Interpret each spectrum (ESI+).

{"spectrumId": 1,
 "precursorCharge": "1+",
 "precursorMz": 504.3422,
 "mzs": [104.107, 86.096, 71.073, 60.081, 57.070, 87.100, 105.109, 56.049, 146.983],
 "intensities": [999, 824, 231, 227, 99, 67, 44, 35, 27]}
Likely the lipid LPC O-16:0 (C24H52NO6P, [M+Na]+). Estimated probability 0.74. Eluted at 168 s.
Peak formulas, by exact mass: 57.070: C4H9+; 60.081: C3H10N+; 86.096: C5H12N+; 104.107: C5H14NO+

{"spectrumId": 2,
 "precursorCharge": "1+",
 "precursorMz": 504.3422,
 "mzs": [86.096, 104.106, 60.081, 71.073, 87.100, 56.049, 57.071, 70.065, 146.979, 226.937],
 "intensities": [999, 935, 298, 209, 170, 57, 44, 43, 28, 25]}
Likely the lipid LPC O-16:0 (C24H52NO6P, [M+Na]+). Estimated probability 0.74. Eluted at 171 s.
Peak formulas, by exact mass: 56.049: C3H6N+; 60.081: C3H10N+; 70.065: C4H8N+; 86.096: C5H12N+; 104.106: C5H14NO+

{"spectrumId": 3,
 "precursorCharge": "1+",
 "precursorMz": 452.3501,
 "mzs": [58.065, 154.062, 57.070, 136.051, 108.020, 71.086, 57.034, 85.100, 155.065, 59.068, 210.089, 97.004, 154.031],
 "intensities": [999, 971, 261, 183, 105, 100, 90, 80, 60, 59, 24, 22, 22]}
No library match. Formula candidates: C23H51NO5P+, score 0.61; C25H46N3O4+, score 0.10. Top candidate: [M+H]+ of C23H50NO5P. Under C23H51NO5P+: peaks explained: 154.062 C4H13NO3P+, 71.086 C5H11+, 58.065 C3H8N+, 57.070 C4H9+, 57.034 C3H5O+. Eluted at 178 s.

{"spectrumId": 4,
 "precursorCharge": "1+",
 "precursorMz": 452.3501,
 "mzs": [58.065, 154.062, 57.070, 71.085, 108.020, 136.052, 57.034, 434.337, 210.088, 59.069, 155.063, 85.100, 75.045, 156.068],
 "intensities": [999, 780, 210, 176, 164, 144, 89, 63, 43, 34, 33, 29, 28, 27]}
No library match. Formula candidates: C23H51NO5P+, score 0.57; C25H46N3O4+, score 0.09. Top candidate: [M+H]+ of C23H50NO5P. Under C23H51NO5P+: assigned ions: 434.337 C23H49NO4P+, 210.088 C7H17NO4P+, 154.062 C4H13NO3P+, 71.085 C5H11+, 58.065 C3H8N+, 57.070 C4H9+, 57.034 C3H5O+. Eluted at 181 s.

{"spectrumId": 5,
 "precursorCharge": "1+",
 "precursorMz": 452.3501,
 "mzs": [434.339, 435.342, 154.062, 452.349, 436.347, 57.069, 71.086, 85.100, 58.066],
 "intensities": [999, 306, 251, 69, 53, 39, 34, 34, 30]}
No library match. Formula candidates: C25H46N3O4+, score 0.70. Top candidate: [M+H]+ of C25H45N3O4. Losses from the precursor: H2O to 434.339. Eluted at 182 s.

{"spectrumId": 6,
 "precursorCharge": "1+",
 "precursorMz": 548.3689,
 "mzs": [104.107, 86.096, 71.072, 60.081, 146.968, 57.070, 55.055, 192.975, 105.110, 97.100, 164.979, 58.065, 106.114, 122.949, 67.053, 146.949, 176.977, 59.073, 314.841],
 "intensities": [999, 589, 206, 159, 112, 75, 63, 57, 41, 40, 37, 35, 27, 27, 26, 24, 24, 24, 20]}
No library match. Formula candidates: C26H56NNaO7P+, score 0.19. By mass alone: 104.107 C5H14NO+, 86.096 C5H12N+, 60.081 C3H10N+, 57.070 C4H9+, 55.055 C4H7+. Commonly read as 104.107 (choline), 86.096 (leucine or isoleucine immonium), though other structures fit. Eluted at 182 s.

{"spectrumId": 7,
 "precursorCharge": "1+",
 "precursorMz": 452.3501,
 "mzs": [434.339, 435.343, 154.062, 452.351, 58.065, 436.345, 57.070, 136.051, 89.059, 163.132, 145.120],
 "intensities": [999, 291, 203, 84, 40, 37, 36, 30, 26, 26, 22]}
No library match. Formula candidates: C23H51NO5P+, score 0.39; C25H46N3O4+, score 0.18. Losses from the precursor: H2O to 434.339. Eluted at 184 s.

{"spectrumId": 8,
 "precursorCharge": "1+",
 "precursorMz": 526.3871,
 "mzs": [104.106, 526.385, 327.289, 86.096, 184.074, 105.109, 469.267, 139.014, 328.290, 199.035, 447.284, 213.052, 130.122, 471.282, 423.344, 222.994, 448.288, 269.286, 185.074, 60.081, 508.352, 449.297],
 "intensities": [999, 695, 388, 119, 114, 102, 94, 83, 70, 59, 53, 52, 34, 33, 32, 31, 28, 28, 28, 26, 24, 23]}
C26H57NO7P+; most likely C26H56NO7P as [M+H]+. No structure assigned. Estimated probability 0.80. Eluted at 192 s.
Peak formulas, by exact mass: 86.096: C5H12N+; 104.106: C5H14NO+; 184.074: C5H15NO4P+; 199.035: C5H12O6P+; 213.052: C6H14O6P+; 327.289: C20H39O3+; 526.385: C26H57NO7P+ (precursor)
Candidates for C26H56NO7P [M+H]+, with the chance of each: CCCCCCCCCCCCCCC(CCOCC(O)COP(=O)([O-])OCC[N+](C)(C)C)OC 0.17; 1-O-(1-hydroxyoctadecyl)-glycero-3-phosphocholine, CCCCCCCCCCCCCCCCCC(O)OCC(O)COP(=O)([O-])OCC[N+](C)(C)C 0.08; CCCCCCCCCCCCCCCCCCC(OP(=O)([O-])OCC[N+](C)(C)C)C(CO)OO 0.06; something else 0.69

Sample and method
Organism or sample type: Tunicata
MS platform: 6545 Q-TOF LC/MS
Preparation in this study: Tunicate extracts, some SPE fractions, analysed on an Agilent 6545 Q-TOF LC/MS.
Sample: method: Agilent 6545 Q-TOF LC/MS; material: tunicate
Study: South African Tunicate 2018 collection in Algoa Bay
